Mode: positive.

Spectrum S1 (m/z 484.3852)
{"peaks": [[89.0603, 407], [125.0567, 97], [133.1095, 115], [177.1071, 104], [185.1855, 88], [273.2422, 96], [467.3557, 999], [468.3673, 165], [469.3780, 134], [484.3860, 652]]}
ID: [M+NH4]+ of C24H50O8; a weak lead is CCCCCCCCCCOCCOCCOCCOCCOCCOCCOCCO or something close to it. A better scan would help confirm this. Estimated probability 0.52. Retention time: 355 s.
Structure candidates for C24H50O8 [M+NH4]+, most likely first: CCCCCCCCCCOCCOCCOCCOCCOCCOCCOCCO: 52%; CC(C)CCCCCCCOCCOCCOCCOCCOCCOCCOCCO: 6%; something else: 42%
Annotated peaks: 89.0603 = C4H9O2+; 467.3557 = C24H51O8+ (loss of NH3); 484.3860 = precursor

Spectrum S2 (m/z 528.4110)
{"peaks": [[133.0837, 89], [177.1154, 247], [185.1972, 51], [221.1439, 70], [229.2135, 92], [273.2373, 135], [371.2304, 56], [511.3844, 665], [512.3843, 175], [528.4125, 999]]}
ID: Ion formula probably C26H58NO9+. A better scan would help confirm this. Estimated probability 0.77. Retention time: 356 s.
Annotated peaks: 177.1154 = C11H15NO+•; 511.3844 = C26H55O9+ (loss of NH3); 528.4125 = precursor

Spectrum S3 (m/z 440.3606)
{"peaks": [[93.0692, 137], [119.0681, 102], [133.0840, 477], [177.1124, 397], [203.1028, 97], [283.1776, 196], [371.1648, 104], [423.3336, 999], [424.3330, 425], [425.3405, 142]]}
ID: C22H50NO7+; most likely C22H46O7 as [M+NH4]+. No structure assigned. Class: Organooxygen compounds. A better scan would help confirm this. Estimated probability 0.82. Retention time: 357 s.
Structure candidates for C22H46O7 [M+NH4]+, most likely first: CCCCCCCCCCOCCOCCOCCOCCOCCOCCO: 49%; CC(C)CCCCCCCOCCOCCOCCOCCOCCOCCO: 4%; something else: 47%
Annotated peaks: 93.0692 = C7H9+; 177.1124 = C8H17O4+; 423.3336 = C22H47O7+ (loss of NH3)

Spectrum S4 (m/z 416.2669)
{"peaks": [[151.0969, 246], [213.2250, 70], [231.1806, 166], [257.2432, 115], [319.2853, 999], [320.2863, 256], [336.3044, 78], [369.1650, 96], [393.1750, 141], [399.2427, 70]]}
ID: Likely 2-[2-(2-dodecoxyethoxy)ethoxy]ethyl hydrogen sulfate, CCCCCCCCCCCCOCCOCCOCCOS(=O)(=O)O or a close isomer (C18H38O7S, [M+NH4]+). A better scan would help confirm this. Estimated probability 0.71. Retention time: 359 s.
Structure candidates for C18H38O7S [M+NH4]+, most likely first: 2-[2-(2-dodecoxyethoxy)ethoxy]ethyl hydrogen sulfate, CCCCCCCCCCCCOCCOCCOCCOS(=O)(=O)O: 71%; something else: 29%
Annotated peaks: 151.0969 = C6H15O4+; 319.2853 = C18H39O4+ (loss of H3NO3S); 399.2427 = C18H39O7S+ (loss of NH3)

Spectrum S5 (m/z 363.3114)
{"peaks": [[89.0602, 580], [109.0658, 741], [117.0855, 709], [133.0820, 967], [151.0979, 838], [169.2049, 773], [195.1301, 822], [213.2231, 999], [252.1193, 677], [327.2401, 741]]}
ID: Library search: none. No confident formula. Small ions: 109.0658 C7H9O+, 89.0602 C4H9O2+. Retention time: 360 s.

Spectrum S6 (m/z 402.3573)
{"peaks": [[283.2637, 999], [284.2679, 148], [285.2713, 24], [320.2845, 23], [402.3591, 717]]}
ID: Likely 2-hexadecanoyloxyethyl-bis(2-hydroxyethyl)-methylazanium, CCCCCCCCCCCCCCCC(=O)OCC[N+](C)(CCO)CCO or a close isomer (C23H48NO4, [M]+). Estimated probability 0.70. Retention time: 361 s.
Structure candidates, most likely first: 2-hexadecanoyloxyethyl-bis(2-hydroxyethyl)-methylazanium, CCCCCCCCCCCCCCCC(=O)OCC[N+](C)(CCO)CCO as [M]+: 70%; 2-[2-[2-(methylamino)ethoxy]ethoxy]ethyl hexadecanoate, CCCCCCCCCCCCCCCC(=O)OCCOCCOCCNC as [M+H]+: 3%; something else: 27%
Annotated peaks: 283.2637 = C18H35O2+ (loss of C5H13NO2); 402.3591 = precursor

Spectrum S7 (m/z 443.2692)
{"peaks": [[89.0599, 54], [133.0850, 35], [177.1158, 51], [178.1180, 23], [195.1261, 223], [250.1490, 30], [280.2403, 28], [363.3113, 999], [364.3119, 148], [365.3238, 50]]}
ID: Likely CCCCCCCCCCCCOCCOCCOCCOCCOS(=O)(=O)O or a close isomer (C20H42O8S, [M+H]+). Estimated probability 0.75. Retention time: 361 s.
Structure candidates for C20H42O8S [M+H]+, most likely first: CCCCCCCCCCCCOCCOCCOCCOCCOS(=O)(=O)O: 75%; something else: 25%
Annotated peaks: 89.0599 = C4H9O2+; 363.3113 = C20H43O5+ (loss of SO3)

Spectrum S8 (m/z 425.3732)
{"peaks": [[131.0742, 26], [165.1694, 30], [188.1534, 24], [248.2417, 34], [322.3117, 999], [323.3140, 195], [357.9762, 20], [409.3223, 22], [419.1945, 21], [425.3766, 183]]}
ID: [M+H]+ of C25H48N2O3; a weak lead is CCCCCCCCC=CCCCCCCCC(=O)NCCC[N+](C)(C)CC(=O)[O-] or something close to it. A better scan would help confirm this. Estimated probability 0.52. Retention time: 361 s.
Structure candidates, most likely first: CCCCCCCCC=CCCCCCCCC(=O)NCCC[N+](C)(C)CC(=O)[O-] as [M+H]+: 52%; CCCCCCCCC=CCCCCCCCC(=O)NCCC[N+](C)(C)CC(=O)O as [M]+: 7%; something else: 41%
Annotated peaks: 322.3117 = C21H40NO+ (loss of C4H9NO2); 425.3766 = precursor

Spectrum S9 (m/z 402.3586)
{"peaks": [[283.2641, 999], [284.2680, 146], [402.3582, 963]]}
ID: Likely 2-hexadecanoyloxyethyl-bis(2-hydroxyethyl)-methylazanium, CCCCCCCCCCCCCCCC(=O)OCC[N+](C)(CCO)CCO or a close isomer (C23H48NO4, [M]+). Estimated probability 0.70. Retention time: 362 s.
Structure candidates, most likely first: 2-hexadecanoyloxyethyl-bis(2-hydroxyethyl)-methylazanium, CCCCCCCCCCCCCCCC(=O)OCC[N+](C)(CCO)CCO as [M]+: 70%; 2-[2-[2-(methylamino)ethoxy]ethoxy]ethyl hexadecanoate, CCCCCCCCCCCCCCCC(=O)OCCOCCOCCNC as [M+H]+: 3%; something else: 27%
Annotated peaks: 283.2641 = C18H35O2+ (loss of C5H13NO2); 402.3582 = precursor

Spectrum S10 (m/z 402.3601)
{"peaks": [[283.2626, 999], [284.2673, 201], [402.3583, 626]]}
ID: Likely 2-hexadecanoyloxyethyl-bis(2-hydroxyethyl)-methylazanium, CCCCCCCCCCCCCCCC(=O)OCC[N+](C)(CCO)CCO or a close isomer (C23H48NO4, [M]+). Estimated probability 0.70. Retention time: 363 s.
Structure candidates, most likely first: 2-hexadecanoyloxyethyl-bis(2-hydroxyethyl)-methylazanium, CCCCCCCCCCCCCCCC(=O)OCC[N+](C)(CCO)CCO as [M]+: 70%; 2-[2-[2-(methylamino)ethoxy]ethoxy]ethyl hexadecanoate, CCCCCCCCCCCCCCCC(=O)OCCOCCOCCNC as [M+H]+: 3%; something else: 27%
Annotated peaks: 283.2626 = C18H35O2+ (loss of C5H13NO2); 402.3583 = precursor

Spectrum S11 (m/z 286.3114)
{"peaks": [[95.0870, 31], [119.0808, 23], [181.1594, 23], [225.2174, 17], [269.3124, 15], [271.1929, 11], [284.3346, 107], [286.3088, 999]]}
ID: Ion formula probably C18H40NO+. A better scan would help confirm this. Retention time: 368 s.

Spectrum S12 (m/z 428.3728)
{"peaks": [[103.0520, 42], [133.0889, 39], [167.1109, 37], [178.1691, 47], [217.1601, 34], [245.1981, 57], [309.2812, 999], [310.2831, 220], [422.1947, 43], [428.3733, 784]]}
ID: Composition C25H50NO4+; not identified further. A better scan would help confirm this. Retention time: 369 s.

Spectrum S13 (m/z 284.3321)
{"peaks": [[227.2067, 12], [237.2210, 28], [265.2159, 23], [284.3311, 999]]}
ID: Ion formula probably C19H42N+. Retention time: 369 s.

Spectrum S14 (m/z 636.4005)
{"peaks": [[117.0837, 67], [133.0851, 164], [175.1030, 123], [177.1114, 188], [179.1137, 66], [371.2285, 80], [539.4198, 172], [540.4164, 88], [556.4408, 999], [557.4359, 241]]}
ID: C28H62NO12S+; most likely C28H58O12S as [M+NH4]+. No structure assigned. Retention time: 372 s.

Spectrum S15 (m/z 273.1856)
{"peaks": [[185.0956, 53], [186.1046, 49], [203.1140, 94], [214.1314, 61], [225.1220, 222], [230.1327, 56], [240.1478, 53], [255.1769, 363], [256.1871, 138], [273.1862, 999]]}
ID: Tentatively Galaxolidone, CC1COC(=O)c2cc3c(cc21)C(C)(C)C(C)C3(C)C (C18H24O2, [M+H]+). Retention time: 373 s.

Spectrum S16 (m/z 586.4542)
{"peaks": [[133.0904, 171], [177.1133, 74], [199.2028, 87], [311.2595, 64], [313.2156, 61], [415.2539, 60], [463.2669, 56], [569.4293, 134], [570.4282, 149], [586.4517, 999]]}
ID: Composition C29H64NO10+; not identified further. A better scan would help confirm this. Retention time: 376 s.

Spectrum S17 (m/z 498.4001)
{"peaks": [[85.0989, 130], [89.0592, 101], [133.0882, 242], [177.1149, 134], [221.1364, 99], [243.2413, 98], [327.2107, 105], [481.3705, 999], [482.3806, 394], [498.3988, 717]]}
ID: Ion formula probably C25H56NO8+. A better scan would help confirm this. Estimated probability 0.88. Retention time: 376 s.
Annotated peaks: 89.0592 = C4H9O2+; 177.1149 = C11H15NO+•; 481.3705 = C25H53O8+ (loss of NH3); 498.3988 = precursor

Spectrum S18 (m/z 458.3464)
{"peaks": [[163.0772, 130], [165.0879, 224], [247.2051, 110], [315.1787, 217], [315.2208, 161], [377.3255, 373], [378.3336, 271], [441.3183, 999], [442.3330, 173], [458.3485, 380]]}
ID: Composition C25H48NO6+; not identified further. Class: Benzene and substituted derivatives. A better scan would help confirm this. Estimated probability 0.94. Retention time: 386 s.
Annotated peaks: 247.2051 = C17H27O+; 315.1787 = C16H27O6+ (loss of C9H21N); 377.3255 = C21H45O5+ (loss of C4H3NO); 378.3336 = C24H44NO2+ (loss of CH4O4); 441.3183 = C25H45O6+ (loss of NH3); 458.3485 = precursor

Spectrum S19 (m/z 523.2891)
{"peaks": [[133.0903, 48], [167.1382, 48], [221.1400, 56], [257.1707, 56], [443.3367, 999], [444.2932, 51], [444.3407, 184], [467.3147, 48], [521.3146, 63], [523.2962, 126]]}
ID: [M+Na]+ of C23H48O9S; a weak lead is CCCCCCCCCCCCCOCCOCCOCCOCCOCCOS(=O)(=O)O or something close to it. A better scan would help confirm this. Estimated probability 0.53. Retention time: 388 s.
Structure candidates for C23H48O9S [M+Na]+, most likely first: CCCCCCCCCCCCCOCCOCCOCCOCCOCCOS(=O)(=O)O: 53%; something else: 47%
Annotated peaks: 257.1707 = C12H26NaO4+; 443.3367 = C23H48NaO6+ (loss of SO3); 523.2962 = precursor

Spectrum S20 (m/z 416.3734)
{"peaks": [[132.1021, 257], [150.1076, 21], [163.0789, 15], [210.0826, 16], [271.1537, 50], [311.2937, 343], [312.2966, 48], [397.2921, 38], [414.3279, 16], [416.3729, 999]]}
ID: C24H50NO4+; most likely C24H49NO4 as [M+H]+. No structure assigned. Class: Fatty Acyls. A better scan would help confirm this. Estimated probability 0.89. Retention time: 388 s.
Structure candidates for C24H49NO4 [M+H]+, most likely first: CCCCCCCCCCCCCCCCCC(=O)OCCN(CCO)CCO: 28%; something else: 72%
Annotated peaks: 132.1021 = C6H14NO2+; 311.2937 = C20H39O2+ (loss of C4H11NO2); 416.3729 = precursor

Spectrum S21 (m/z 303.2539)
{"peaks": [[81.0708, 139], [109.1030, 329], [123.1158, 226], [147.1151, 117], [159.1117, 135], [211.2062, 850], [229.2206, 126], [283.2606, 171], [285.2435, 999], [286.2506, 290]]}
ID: A weak lead: MG 14:0, C17H34O4, [M+H]+. Estimated probability 0.52. Retention time: 388 s.
Annotated peaks: 81.0708 = C6H9+; 123.1158 = C9H15+ (loss of C8H20O4); 211.2062 = C14H27O+ (loss of C3H8O3); 285.2435 = C17H33O3+ (loss of H2O)

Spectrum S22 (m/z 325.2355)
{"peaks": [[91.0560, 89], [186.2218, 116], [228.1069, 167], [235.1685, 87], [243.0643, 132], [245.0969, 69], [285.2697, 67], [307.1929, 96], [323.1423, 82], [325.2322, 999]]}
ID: Ion formula probably C17H34NaO4+. A better scan would help confirm this. Retention time: 389 s.

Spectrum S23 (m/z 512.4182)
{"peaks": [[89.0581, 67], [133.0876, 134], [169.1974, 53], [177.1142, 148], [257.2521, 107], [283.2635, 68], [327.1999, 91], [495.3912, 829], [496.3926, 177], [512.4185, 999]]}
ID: [M+NH4]+ of C26H54O8; a weak lead is Dodecylheptaglycol, CCCCCCCCCCCCOCCOCCOCCOCCOCCOCCOCCO or something close to it. Class: Organooxygen compounds. A better scan would help confirm this. Estimated probability 0.60. Retention time: 394 s.
Structure candidates for C26H54O8 [M+NH4]+, most likely first: Dodecylheptaglycol, CCCCCCCCCCCCOCCOCCOCCOCCOCCOCCOCCO: 60%; something else: 40%
Annotated peaks: 177.1142 = C11H15NO+•; 327.1999 = C14H31O8+ (loss of C12H27N); 495.3912 = C26H55O8+ (loss of NH3); 512.4185 = precursor

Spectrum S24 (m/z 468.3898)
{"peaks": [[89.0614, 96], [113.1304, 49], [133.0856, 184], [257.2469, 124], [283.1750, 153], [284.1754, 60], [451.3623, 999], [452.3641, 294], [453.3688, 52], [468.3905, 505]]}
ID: [M+NH4]+ of C24H50O7; a weak lead is Hexaethylene glycol monododecyl ether, CCCCCCCCCCCCOCCOCCOCCOCCOCCOCCO or something close to it. Class: Organooxygen compounds. Estimated probability 0.69. Retention time: 396 s.
Structure candidates for C24H50O7 [M+NH4]+, most likely first: Hexaethylene glycol monododecyl ether, CCCCCCCCCCCCOCCOCCOCCOCCOCCOCCO: 69%; something else: 31%
Annotated peaks: 257.2469 = C16H33O2+; 283.1750 = C12H27O7+ (loss of C12H27N); 451.3623 = C24H51O7+ (loss of NH3); 468.3905 = precursor

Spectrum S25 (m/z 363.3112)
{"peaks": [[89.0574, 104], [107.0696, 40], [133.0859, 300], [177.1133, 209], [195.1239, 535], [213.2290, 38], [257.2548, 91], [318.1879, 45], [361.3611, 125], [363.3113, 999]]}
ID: Likely 3,6,9,12-Tetraoxatetracosan-1-ol, CCCCCCCCCCCCOCCOCCOCCOCCO or a close isomer (C20H42O5, [M+H]+). A better scan would help confirm this. Estimated probability 0.71. Retention time: 397 s.
Structure candidates for C20H42O5 [M+H]+, most likely first: 3,6,9,12-Tetraoxatetracosan-1-ol, CCCCCCCCCCCCOCCOCCOCCOCCO: 42%; 2-[2-[2-[2-(3-methylundecoxy)ethoxy]ethoxy]ethoxy]ethanol, CCCCCCCCC(C)CCOCCOCCOCCOCCO: 3%; something else: 55%
Annotated peaks: 107.0696 = C4H11O3+; 195.1239 = C8H19O5+ (loss of C12H24); 363.3113 = precursor

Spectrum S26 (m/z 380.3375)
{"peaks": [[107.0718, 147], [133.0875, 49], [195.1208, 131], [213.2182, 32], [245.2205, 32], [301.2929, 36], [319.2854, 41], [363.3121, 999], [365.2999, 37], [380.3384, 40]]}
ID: Likely 3,6,9,12-Tetraoxatetracosan-1-ol, CCCCCCCCCCCCOCCOCCOCCOCCO or a close isomer (C20H42O5, [M+NH4]+). Estimated probability 0.77. Retention time: 398 s.
Structure candidates for C20H42O5 [M+NH4]+, most likely first: 3,6,9,12-Tetraoxatetracosan-1-ol, CCCCCCCCCCCCOCCOCCOCCOCCO: 77%; something else: 23%
Annotated peaks: 319.2854 = C18H39O4+ (loss of C2H7NO); 363.3121 = C20H43O5+ (loss of NH3); 380.3384 = precursor

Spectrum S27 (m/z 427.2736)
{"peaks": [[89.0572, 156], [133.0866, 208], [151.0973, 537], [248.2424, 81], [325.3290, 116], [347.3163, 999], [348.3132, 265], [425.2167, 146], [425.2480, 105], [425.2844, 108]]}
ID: [M+H]+ of C20H42O7S; a weak lead is 2-[2-(2-tetradecoxyethoxy)ethoxy]ethyl hydrogen sulfate, CCCCCCCCCCCCCCOCCOCCOCCOS(=O)(=O)O or something close to it. A better scan would help confirm this. Estimated probability 0.64. Retention time: 402 s.
Structure candidates for C20H42O7S [M+H]+, most likely first: 2-[2-(2-tetradecoxyethoxy)ethoxy]ethyl hydrogen sulfate, CCCCCCCCCCCCCCOCCOCCOCCOS(=O)(=O)O: 64%; something else: 36%
Annotated peaks: 133.0866 = C6H13O3+; 151.0973 = C6H15O4+; 347.3163 = C20H43O4+ (loss of SO3)

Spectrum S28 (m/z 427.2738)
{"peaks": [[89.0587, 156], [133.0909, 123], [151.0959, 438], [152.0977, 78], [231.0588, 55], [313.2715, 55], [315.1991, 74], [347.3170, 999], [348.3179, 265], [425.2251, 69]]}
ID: [M+H]+ of C20H42O7S; a weak lead is 2-[2-(2-tetradecoxyethoxy)ethoxy]ethyl hydrogen sulfate, CCCCCCCCCCCCCCOCCOCCOCCOS(=O)(=O)O or something close to it. Class: Organic sulfuric acids and derivatives. Estimated probability 0.61. Retention time: 404 s.
Structure candidates for C20H42O7S [M+H]+, most likely first: 2-[2-(2-tetradecoxyethoxy)ethoxy]ethyl hydrogen sulfate, CCCCCCCCCCCCCCOCCOCCOCCOS(=O)(=O)O: 61%; something else: 39%
Annotated peaks: 89.0587 = C4H9O2+; 151.0959 = C6H15O4+; 313.2715 = C19H37O3+ (loss of CH6O4S); 315.1991 = C17H31O3S+ (loss of C3H12O4); 347.3170 = C20H43O4+ (loss of SO3)

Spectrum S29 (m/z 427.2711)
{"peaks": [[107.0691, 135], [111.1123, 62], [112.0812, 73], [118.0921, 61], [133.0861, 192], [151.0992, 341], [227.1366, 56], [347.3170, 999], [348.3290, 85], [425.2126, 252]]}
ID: [M+H]+ of C20H42O7S; a weak lead is 2-[2-(2-tetradecoxyethoxy)ethoxy]ethyl hydrogen sulfate, CCCCCCCCCCCCCCOCCOCCOCCOS(=O)(=O)O or something close to it. A better scan would help confirm this. Estimated probability 0.64. Retention time: 405 s.
Structure candidates for C20H42O7S [M+H]+, most likely first: 2-[2-(2-tetradecoxyethoxy)ethoxy]ethyl hydrogen sulfate, CCCCCCCCCCCCCCOCCOCCOCCOS(=O)(=O)O: 64%; something else: 36%
Annotated peaks: 107.0691 = C4H11O3+; 133.0861 = C6H13O3+; 347.3170 = C20H43O4+ (loss of SO3)

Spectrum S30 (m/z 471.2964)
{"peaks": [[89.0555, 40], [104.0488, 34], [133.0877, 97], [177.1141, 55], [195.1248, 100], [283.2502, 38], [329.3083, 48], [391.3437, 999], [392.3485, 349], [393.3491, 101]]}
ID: Ion formula probably C22H47O8S+. A better scan would help confirm this. Estimated probability 0.71. Retention time: 406 s.
Structure candidates for C22H46O8S [M+H]+, most likely first: CCCCCCCCCCCCCCOCCOCCOCCOCCOS(=O)(=O)O: 27%; CCCCCCCCCCCCOCCOCCOCCOCC(CC)OS(=O)(=O)O: 9%; CCCCCCCCCCOCCCOCCCOCCCOCCCOS(=O)(=O)O: 4%; something else: 60%
Annotated peaks: 391.3437 = C22H47O5+ (loss of SO3)

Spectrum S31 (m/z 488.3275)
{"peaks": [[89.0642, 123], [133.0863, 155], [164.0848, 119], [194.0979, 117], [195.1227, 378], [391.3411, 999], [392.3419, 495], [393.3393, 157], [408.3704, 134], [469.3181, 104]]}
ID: [M+NH4]+ of C22H46O8S; a weak lead is CCCCCCCCCCCCCCOCCOCCOCCOCCOS(=O)(=O)O or something close to it. Class: Organic sulfuric acids and derivatives. Estimated probability 0.58. Retention time: 407 s.
Structure candidates for C22H46O8S [M+NH4]+, most likely first: CCCCCCCCCCCCCCOCCOCCOCCOCCOS(=O)(=O)O: 58%; something else: 42%
Annotated peaks: 133.0863 = C6H13O3+; 195.1227 = C8H19O5+; 391.3411 = C22H47O5+ (loss of H3NO3S)

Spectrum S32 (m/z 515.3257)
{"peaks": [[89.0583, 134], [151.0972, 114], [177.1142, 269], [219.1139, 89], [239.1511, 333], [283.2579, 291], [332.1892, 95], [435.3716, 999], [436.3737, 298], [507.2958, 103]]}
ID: Composition C24H51O9S+; not identified further. A better scan would help confirm this. Retention time: 409 s.

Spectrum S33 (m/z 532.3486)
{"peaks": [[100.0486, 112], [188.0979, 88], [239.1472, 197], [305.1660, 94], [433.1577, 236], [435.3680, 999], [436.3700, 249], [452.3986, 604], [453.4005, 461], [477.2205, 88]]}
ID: Ion formula probably C24H54NO9S+. Retention time: 410 s.

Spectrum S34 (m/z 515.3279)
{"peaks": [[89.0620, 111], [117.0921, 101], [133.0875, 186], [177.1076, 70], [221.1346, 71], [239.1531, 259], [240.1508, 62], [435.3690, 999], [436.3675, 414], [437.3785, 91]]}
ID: Ion formula probably C24H51O9S+. A better scan would help confirm this. Estimated probability 0.62. Retention time: 410 s.
Structure candidates for C24H50O9S [M+H]+, most likely first: CCCCCCCCCCCCCCOCCOCCOCCOCCOCCOS(=O)(=O)O: 23%; CCCCCCCCCCOCCCOCCCOCCCOCCCOCCOS(=O)(=O)O: 7%; something else: 70%
Annotated peaks: 117.0921 = C6H13O2+; 221.1346 = C14H21S+; 435.3690 = C24H51O6+ (loss of SO3)

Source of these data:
Organism: Homo sapiens
Acquired on: maXis
Preparation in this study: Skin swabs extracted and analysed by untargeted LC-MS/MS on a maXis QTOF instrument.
Clinical group: healthy
Material: skin swab
Dataset: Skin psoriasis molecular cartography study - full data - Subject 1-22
Keywords: Skin, Psoriasis
MassIVE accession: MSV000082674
